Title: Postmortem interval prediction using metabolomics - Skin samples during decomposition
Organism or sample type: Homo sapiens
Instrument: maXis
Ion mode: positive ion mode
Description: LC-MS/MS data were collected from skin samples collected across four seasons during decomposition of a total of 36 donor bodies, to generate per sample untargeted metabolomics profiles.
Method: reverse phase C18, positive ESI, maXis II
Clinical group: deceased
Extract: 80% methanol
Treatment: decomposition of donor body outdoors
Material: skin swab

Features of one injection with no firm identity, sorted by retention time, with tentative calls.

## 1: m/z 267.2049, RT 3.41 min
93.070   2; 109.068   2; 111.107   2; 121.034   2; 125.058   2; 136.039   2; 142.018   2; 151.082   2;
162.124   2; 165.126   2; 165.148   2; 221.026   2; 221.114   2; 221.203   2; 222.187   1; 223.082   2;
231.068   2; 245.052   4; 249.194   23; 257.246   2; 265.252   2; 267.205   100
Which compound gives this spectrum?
Losses from the precursor: H2O to 249.194. Tentative formulas, best first: C15H27N2O2+ (score 0.73, explains 37%). If right, neutral C15H26N2O2, [M+H]+. Assuming C15H27N2O2+: assigned ions: 249.194 C15H25N2O+, 222.187 C14H24NO+, 221.203 C14H25N2+, 165.126 C11H17O+, 136.039 C7H6NO2+, 93.070 C7H9+. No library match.

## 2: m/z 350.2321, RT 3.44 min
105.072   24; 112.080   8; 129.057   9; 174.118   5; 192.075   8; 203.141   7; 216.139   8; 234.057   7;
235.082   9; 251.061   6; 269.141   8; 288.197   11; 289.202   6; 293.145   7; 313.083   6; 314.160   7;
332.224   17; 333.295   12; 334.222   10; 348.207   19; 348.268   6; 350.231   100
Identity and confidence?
Best ion formula, uncertain: C20H32NO4+.

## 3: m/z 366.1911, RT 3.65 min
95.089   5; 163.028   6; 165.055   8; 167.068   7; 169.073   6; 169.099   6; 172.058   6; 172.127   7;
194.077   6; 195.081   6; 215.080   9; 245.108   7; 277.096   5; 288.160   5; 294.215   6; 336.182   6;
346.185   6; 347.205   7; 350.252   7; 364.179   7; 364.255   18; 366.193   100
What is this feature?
Losses from the precursor: HF to 346.185, CH2O to 336.182. No confident formula. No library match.

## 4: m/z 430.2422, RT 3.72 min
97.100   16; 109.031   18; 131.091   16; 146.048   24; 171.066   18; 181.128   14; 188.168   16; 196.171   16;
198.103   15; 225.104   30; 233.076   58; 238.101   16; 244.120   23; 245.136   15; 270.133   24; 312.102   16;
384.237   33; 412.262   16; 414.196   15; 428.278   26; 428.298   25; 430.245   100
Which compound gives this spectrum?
Losses from the precursor: CH2O2 to 384.237. Low-mass fragments fit 97.100 C7H13+. No confident formula. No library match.

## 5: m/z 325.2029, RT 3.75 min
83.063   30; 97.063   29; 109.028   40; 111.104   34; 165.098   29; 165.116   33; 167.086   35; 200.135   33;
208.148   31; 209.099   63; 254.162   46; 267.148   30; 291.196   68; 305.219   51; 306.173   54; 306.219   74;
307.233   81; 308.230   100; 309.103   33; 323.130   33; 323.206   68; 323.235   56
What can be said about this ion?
Best ion formula, uncertain: C18H29O5+. A better scan would help confirm this. Much of the strong signal is not assigned to this ion.

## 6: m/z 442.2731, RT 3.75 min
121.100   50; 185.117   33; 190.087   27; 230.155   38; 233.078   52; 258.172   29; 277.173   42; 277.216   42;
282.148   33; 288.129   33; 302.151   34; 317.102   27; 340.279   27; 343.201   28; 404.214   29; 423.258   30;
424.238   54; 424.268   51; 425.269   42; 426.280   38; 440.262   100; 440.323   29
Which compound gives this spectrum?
Tentative formulas, best first: C22H40N3O4S+ (score 0.10, explains 82%). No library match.

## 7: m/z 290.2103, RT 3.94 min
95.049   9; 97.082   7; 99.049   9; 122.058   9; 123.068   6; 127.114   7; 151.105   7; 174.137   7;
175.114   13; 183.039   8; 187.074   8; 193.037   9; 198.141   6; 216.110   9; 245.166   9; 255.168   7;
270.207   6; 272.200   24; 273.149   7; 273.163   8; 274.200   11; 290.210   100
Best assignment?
Best ion formula, uncertain: C18H28NO2+.

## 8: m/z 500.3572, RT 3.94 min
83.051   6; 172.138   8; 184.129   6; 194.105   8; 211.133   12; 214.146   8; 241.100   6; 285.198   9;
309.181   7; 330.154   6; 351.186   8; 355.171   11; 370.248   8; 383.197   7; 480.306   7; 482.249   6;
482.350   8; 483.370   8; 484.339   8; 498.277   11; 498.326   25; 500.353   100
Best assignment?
Losses from the precursor: H2O to 482.350. Low-mass fragments fit 83.051 C5H7O+. No confident formula. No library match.
